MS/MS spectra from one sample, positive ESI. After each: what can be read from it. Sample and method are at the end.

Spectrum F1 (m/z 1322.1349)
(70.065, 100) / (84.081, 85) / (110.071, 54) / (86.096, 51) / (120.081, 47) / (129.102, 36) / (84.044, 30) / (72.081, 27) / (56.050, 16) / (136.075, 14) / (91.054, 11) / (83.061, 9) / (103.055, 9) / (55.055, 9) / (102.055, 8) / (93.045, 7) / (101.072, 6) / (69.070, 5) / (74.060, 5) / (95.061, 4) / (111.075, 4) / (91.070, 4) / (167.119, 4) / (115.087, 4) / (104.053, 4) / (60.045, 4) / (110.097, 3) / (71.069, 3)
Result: Small ions: 136.075 C8H10NO+, 129.102 C6H13N2O+, 120.081 C8H10N+, 110.071 C5H8N3+, 102.055 C4H8NO2+, 93.045 C5H5N2+, 91.054 C7H7+, 86.096 C5H12N+, 84.081 C5H10N+, 84.044 C4H6NO+, 83.061 C4H7N2+, 74.060 C3H8NO+, 72.081 C4H10N+, 70.065 C4H8N+, 69.070 C5H9+, 56.050 C3H6N+. Elutes at 294 s.

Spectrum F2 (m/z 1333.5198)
(70.065, 100) <C4H8N+> / (86.096, 74) <C5H12N+> / (84.081, 61) <C5H10N+> / (110.071, 52) <C5H8N3+> / (120.081, 36) <C8H10N+> / (129.102, 26) <C6H13N2O+> / (84.044, 24) <C4H6NO+> / (72.081, 17) <C4H10N+> / (136.076, 17) <C8H10NO+> / (56.050, 14) <C3H6N+> / (83.060, 11) <C4H7N2+> / (69.070, 9) <C5H9+> / (102.054, 7) <C4H8NO2+> / (101.071, 7) <C4H9N2O+> / (95.060, 7) <C5H7N2+> / (111.074, 6) / (155.082, 6) <C7H11N2O2+> / (91.067, 6) / (55.054, 6) <C4H7+> / (558.121, 5) / (288.951, 5) / (74.060, 5) <C3H8NO+> / (94.861, 4)
Result: C64H82N10NaO16S2+; most likely C32H41N5O8S as [2M+Na]+. No structure assigned. Class: Carboxylic acids and derivatives. This ion alone may not settle the call. Elutes at 288 s.

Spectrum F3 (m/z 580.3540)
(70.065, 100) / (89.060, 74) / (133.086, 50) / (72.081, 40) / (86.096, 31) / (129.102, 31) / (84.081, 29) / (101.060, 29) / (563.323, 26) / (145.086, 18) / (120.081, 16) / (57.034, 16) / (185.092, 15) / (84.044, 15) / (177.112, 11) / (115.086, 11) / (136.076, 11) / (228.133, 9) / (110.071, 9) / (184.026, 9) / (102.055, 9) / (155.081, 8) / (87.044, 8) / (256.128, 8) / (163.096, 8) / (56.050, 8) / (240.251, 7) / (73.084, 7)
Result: Small ions: 155.081 C7H11N2O2+, 145.086 C7H13O3+, 136.076 C8H10NO+, 133.086 C6H13O3+, 120.081 C8H10N+, 115.086 C5H11N2O+, 110.071 C5H8N3+, 102.055 C4H8NO2+, 101.060 C5H9O2+, 89.060 C4H9O2+, 87.044 C4H7O2+, 86.096 C5H12N+, 84.081 C5H10N+, 84.044 C4H6NO+, 72.081 C4H10N+, 70.065 C4H8N+, 57.034 C3H5O+, 56.050 C3H6N+. Elutes at 235 s.

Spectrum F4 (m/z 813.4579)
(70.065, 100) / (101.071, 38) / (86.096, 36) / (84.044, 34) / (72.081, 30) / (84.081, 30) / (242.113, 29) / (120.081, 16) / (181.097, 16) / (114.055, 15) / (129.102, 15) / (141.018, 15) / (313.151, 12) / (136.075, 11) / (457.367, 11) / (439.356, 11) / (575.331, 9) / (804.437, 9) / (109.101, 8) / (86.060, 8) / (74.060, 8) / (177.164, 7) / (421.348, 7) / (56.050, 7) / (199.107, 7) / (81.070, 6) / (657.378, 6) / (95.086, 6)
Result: Small ions: 141.018 C6H5O4+, 136.075 C8H10NO+, 129.102 C6H13N2O+, 120.081 C8H10N+, 114.055 C5H8NO2+, 109.101 C8H13+, 101.071 C4H9N2O+, 95.086 C7H11+, 86.096 C5H12N+, 86.060 C4H8NO+, 84.081 C5H10N+, 84.044 C4H6NO+, 81.070 C6H9+, 74.060 C3H8NO+, 72.081 C4H10N+, 70.065 C4H8N+, 56.050 C3H6N+. Elutes at 269 s.

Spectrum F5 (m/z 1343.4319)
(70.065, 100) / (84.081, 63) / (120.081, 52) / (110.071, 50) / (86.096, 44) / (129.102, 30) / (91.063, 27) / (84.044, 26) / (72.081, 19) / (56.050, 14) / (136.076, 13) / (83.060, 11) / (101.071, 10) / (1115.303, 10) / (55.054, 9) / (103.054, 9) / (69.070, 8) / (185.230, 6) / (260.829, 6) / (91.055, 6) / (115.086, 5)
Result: Small ions: 136.076 C8H10NO+, 129.102 C6H13N2O+, 120.081 C8H10N+, 115.086 C5H11N2O+, 110.071 C5H8N3+, 103.054 C8H7+, 101.071 C4H9N2O+, 91.055 C7H7+, 86.096 C5H12N+, 84.081 C5H10N+, 84.044 C4H6NO+, 83.060 C4H7N2+, 72.081 C4H10N+, 70.065 C4H8N+, 69.070 C5H9+, 56.050 C3H6N+, 55.054 C4H7+. Elutes at 294 s.

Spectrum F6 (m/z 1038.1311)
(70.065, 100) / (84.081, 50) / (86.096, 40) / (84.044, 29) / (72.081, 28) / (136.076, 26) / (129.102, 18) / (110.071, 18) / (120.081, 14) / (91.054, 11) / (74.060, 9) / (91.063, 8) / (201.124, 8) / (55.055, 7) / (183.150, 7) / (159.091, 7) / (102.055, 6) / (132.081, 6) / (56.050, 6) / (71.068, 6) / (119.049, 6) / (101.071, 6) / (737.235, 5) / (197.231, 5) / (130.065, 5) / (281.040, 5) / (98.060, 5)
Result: Small ions: 159.091 C10H11N2+, 136.076 C8H10NO+, 132.081 C9H10N+, 129.102 C6H13N2O+, 120.081 C8H10N+, 110.071 C5H8N3+, 102.055 C4H8NO2+, 101.071 C4H9N2O+, 91.054 C7H7+, 86.096 C5H12N+, 84.081 C5H10N+, 84.044 C4H6NO+, 74.060 C3H8NO+, 72.081 C4H10N+, 70.065 C4H8N+, 56.050 C3H6N+, 55.055 C4H7+. Elutes at 286 s.

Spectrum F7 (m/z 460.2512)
(460.251, 100) <C26H38NO4S+ (precursor)> / (335.236, 91) <C24H31O+> / (126.022, 74) <C2H8NO3S+> / (317.225, 41) / (157.101, 26) <C12H13+> / (209.132, 21) <C16H17+> / (235.148, 21) <C18H19+> / (253.159, 19) <C18H21O+> / (183.117, 19) <C14H15+> / (197.133, 16) <C15H17+> / (143.085, 16) <C11H11+> / (169.101, 14) <C13H13+> / (105.070, 14) <C8H9+> / (95.085, 13) <C7H11+> / (223.148, 13) <C17H19+> / (227.142, 12) <C16H19O+> / (225.164, 12) <C17H21+> / (91.070, 11) / (159.117, 11) <C12H15+> / (185.132, 11) <C14H17+> / (211.148, 11) <C16H19+> / (208.064, 10) <C7H14NO4S+> / (145.101, 10) <C11H13+> / (55.054, 10) <C4H7+> / (237.163, 10) <C18H21+> / (378.173, 9) <C20H28NO4S+ loss of C6H10> / (131.086, 8) <C10H11+> / (261.163, 8) <C20H21+>
Result: Ion formula probably C26H38NO4S+. Elutes at 277 s.

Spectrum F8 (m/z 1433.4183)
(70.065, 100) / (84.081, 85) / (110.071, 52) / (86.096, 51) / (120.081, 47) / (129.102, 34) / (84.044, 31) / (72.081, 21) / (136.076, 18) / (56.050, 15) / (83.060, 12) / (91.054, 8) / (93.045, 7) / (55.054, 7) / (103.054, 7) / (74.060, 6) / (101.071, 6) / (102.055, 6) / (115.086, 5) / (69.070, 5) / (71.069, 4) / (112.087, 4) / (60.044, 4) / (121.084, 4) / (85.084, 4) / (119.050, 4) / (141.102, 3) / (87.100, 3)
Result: Small ions: 136.076 C8H10NO+, 129.102 C6H13N2O+, 120.081 C8H10N+, 115.086 C5H11N2O+, 110.071 C5H8N3+, 103.054 C8H7+, 102.055 C4H8NO2+, 101.071 C4H9N2O+, 93.045 C5H5N2+, 91.054 C7H7+, 86.096 C5H12N+, 84.081 C5H10N+, 84.044 C4H6NO+, 83.060 C4H7N2+, 74.060 C3H8NO+, 72.081 C4H10N+, 70.065 C4H8N+, 56.050 C3H6N+, 55.054 C4H7+. Elutes at 296 s.

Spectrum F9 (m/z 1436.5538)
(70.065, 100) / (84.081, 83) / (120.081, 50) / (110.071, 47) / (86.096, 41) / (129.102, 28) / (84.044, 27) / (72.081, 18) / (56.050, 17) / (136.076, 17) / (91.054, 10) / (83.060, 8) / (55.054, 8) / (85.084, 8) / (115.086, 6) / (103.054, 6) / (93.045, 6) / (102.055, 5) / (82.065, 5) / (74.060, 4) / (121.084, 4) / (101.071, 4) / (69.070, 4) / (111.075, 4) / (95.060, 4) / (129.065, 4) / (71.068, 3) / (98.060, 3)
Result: Small ions: 136.076 C8H10NO+, 129.102 C6H13N2O+, 120.081 C8H10N+, 115.086 C5H11N2O+, 110.071 C5H8N3+, 103.054 C8H7+, 102.055 C4H8NO2+, 93.045 C5H5N2+, 91.054 C7H7+, 86.096 C5H12N+, 84.081 C5H10N+, 84.044 C4H6NO+, 83.060 C4H7N2+, 72.081 C4H10N+, 70.065 C4H8N+, 56.050 C3H6N+, 55.054 C4H7+. Elutes at 291 s.

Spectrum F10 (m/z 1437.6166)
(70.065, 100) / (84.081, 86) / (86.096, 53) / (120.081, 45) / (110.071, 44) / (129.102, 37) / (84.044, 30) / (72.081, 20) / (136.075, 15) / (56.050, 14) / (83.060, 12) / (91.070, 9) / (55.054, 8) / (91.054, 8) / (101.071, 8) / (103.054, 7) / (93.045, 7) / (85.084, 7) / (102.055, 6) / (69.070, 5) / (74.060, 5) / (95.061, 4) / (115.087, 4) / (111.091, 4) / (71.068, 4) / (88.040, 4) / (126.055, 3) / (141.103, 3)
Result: Small ions: 136.075 C8H10NO+, 129.102 C6H13N2O+, 120.081 C8H10N+, 110.071 C5H8N3+, 103.054 C8H7+, 102.055 C4H8NO2+, 101.071 C4H9N2O+, 93.045 C5H5N2+, 91.054 C7H7+, 86.096 C5H12N+, 84.081 C5H10N+, 84.044 C4H6NO+, 83.060 C4H7N2+, 72.081 C4H10N+, 70.065 C4H8N+, 56.050 C3H6N+, 55.054 C4H7+. Elutes at 296 s.

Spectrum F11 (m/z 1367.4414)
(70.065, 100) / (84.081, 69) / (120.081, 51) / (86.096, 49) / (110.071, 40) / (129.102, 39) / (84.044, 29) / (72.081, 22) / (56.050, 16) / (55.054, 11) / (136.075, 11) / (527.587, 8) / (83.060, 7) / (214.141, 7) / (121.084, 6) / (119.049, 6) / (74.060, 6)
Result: Small ions: 136.075 C8H10NO+, 129.102 C6H13N2O+, 120.081 C8H10N+, 110.071 C5H8N3+, 86.096 C5H12N+, 84.081 C5H10N+, 84.044 C4H6NO+, 83.060 C4H7N2+, 74.060 C3H8NO+, 72.081 C4H10N+, 70.065 C4H8N+, 56.050 C3H6N+, 55.054 C4H7+. Elutes at 293 s.

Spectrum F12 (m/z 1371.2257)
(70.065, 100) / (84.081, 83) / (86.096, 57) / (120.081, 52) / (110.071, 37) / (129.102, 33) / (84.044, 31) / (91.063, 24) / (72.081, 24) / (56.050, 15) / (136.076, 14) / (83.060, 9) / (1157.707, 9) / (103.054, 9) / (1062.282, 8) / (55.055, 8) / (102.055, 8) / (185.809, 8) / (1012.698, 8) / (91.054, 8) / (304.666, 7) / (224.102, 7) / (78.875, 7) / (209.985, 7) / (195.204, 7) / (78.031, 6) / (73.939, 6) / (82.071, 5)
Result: Small ions: 136.076 C8H10NO+, 129.102 C6H13N2O+, 120.081 C8H10N+, 110.071 C5H8N3+, 103.054 C8H7+, 102.055 C4H8NO2+, 91.054 C7H7+, 86.096 C5H12N+, 84.081 C5H10N+, 84.044 C4H6NO+, 83.060 C4H7N2+, 72.081 C4H10N+, 70.065 C4H8N+, 56.050 C3H6N+, 55.055 C4H7+. Elutes at 292 s.

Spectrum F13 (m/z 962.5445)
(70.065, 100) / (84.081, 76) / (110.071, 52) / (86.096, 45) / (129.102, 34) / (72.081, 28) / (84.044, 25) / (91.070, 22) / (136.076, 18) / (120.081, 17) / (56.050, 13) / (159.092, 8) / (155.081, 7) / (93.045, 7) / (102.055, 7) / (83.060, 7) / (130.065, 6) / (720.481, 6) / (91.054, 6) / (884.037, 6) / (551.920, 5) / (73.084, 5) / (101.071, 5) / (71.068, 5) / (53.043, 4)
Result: Small ions: 159.092 C10H11N2+, 136.076 C8H10NO+, 130.065 C9H8N+, 129.102 C6H13N2O+, 120.081 C8H10N+, 110.071 C5H8N3+, 102.055 C4H8NO2+, 101.071 C4H9N2O+, 93.045 C5H5N2+, 91.054 C7H7+, 86.096 C5H12N+, 84.081 C5H10N+, 84.044 C4H6NO+, 83.060 C4H7N2+, 72.081 C4H10N+, 70.065 C4H8N+, 56.050 C3H6N+. Elutes at 292 s.

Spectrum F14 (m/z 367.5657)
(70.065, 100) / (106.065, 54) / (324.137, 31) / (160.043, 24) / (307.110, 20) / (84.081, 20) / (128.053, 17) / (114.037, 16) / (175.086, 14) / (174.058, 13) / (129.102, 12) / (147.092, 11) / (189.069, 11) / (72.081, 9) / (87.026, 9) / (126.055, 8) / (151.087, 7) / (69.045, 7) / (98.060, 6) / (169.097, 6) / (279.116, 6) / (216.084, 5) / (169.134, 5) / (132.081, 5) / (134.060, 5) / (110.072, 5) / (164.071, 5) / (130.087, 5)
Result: Small ions: 147.092 C9H11N2+, 132.081 C9H10N+, 129.102 C6H13N2O+, 126.055 C6H8NO2+, 106.065 C7H8N+, 98.060 C5H8NO+, 84.081 C5H10N+, 72.081 C4H10N+, 70.065 C4H8N+, 69.045 C3H5N2+. Elutes at 201 s.

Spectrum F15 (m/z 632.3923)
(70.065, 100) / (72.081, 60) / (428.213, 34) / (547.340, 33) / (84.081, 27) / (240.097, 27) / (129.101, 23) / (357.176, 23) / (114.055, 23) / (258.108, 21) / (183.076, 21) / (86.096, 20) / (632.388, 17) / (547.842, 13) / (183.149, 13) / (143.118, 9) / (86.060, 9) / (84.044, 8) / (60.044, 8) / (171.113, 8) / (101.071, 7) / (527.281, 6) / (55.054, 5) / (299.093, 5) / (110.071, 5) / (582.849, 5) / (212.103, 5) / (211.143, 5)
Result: Small ions: 171.113 C8H15N2O2+, 143.118 C7H15N2O+, 114.055 C5H8NO2+, 110.071 C5H8N3+, 101.071 C4H9N2O+, 86.096 C5H12N+, 86.060 C4H8NO+, 84.081 C5H10N+, 84.044 C4H6NO+, 72.081 C4H10N+, 70.065 C4H8N+, 60.044 C2H6NO+, 55.054 C4H7+. Elutes at 221 s.

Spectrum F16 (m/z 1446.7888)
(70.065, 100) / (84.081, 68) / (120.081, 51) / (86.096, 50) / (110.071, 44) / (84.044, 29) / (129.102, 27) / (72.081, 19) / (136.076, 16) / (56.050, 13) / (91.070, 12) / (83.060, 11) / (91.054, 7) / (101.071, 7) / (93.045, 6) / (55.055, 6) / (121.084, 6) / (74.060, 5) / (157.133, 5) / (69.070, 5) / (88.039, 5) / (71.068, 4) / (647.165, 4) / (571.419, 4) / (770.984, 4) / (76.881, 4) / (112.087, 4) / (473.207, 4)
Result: Small ions: 136.076 C8H10NO+, 129.102 C6H13N2O+, 120.081 C8H10N+, 110.071 C5H8N3+, 101.071 C4H9N2O+, 93.045 C5H5N2+, 91.054 C7H7+, 86.096 C5H12N+, 84.081 C5H10N+, 84.044 C4H6NO+, 83.060 C4H7N2+, 74.060 C3H8NO+, 72.081 C4H10N+, 70.065 C4H8N+, 56.050 C3H6N+, 55.055 C4H7+. Elutes at 295 s.

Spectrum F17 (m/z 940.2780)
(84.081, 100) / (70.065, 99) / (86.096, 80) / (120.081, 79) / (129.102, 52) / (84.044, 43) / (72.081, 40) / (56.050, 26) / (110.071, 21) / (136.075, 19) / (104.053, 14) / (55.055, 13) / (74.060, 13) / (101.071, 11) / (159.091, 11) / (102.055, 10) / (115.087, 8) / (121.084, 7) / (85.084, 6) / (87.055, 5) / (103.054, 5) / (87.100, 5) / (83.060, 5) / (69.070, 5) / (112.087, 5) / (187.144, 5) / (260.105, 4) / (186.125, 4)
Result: Small ions: 159.091 C10H11N2+, 136.075 C8H10NO+, 129.102 C6H13N2O+, 120.081 C8H10N+, 115.087 C5H11N2O+, 112.087 C5H10N3+, 110.071 C5H8N3+, 103.054 C8H7+, 102.055 C4H8NO2+, 101.071 C4H9N2O+, 87.055 C3H7N2O+, 86.096 C5H12N+, 84.081 C5H10N+, 84.044 C4H6NO+, 83.060 C4H7N2+, 74.060 C3H8NO+, 72.081 C4H10N+, 70.065 C4H8N+, 69.070 C5H9+, 56.050 C3H6N+, 55.055 C4H7+. Elutes at 282 s.

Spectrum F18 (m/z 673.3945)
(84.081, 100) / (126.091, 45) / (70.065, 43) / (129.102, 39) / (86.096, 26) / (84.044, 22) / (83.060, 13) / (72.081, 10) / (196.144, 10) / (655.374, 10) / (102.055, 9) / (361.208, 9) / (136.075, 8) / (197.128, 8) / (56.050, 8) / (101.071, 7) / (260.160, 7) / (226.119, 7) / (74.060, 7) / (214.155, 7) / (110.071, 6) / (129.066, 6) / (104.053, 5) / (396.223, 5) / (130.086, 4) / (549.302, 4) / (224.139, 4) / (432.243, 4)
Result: Formula candidates: C39H53N4O6+ 0.08. Small ions: 136.075 C8H10NO+, 129.102 C6H13N2O+, 129.066 C5H9N2O2+, 126.091 C7H12NO+, 110.071 C5H8N3+, 102.055 C4H8NO2+, 101.071 C4H9N2O+, 86.096 C5H12N+, 84.081 C5H10N+, 84.044 C4H6NO+, 83.060 C4H7N2+, 74.060 C3H8NO+, 72.081 C4H10N+, 70.065 C4H8N+, 56.050 C3H6N+. Elutes at 207 s.

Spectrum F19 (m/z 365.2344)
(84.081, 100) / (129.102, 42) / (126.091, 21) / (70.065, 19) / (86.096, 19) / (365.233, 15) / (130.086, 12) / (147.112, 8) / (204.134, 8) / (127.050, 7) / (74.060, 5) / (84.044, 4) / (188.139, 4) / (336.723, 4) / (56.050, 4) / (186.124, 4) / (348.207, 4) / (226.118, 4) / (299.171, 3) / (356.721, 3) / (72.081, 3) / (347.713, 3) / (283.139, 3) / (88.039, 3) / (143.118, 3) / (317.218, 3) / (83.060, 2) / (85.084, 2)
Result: Formula candidates: C21H34ClN2O+ 0.21; C22H29N4O+ 0.19. Small ions: 147.112 C6H15N2O2+, 130.086 C6H12NO2+, 129.102 C6H13N2O+, 127.050 C5H7N2O2+, 126.091 C7H12NO+, 86.096 C5H12N+, 84.081 C5H10N+, 70.065 C4H8N+. Elutes at 183 s.

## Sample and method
Sample origin: Mus musculus
Instrument: Q Exactive
Study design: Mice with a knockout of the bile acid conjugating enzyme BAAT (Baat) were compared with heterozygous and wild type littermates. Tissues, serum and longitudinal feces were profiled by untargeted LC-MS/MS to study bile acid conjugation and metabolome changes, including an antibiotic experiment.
Material: ileum
Extract: 70% methanol
Project: BAAT knockout mouse metabolome
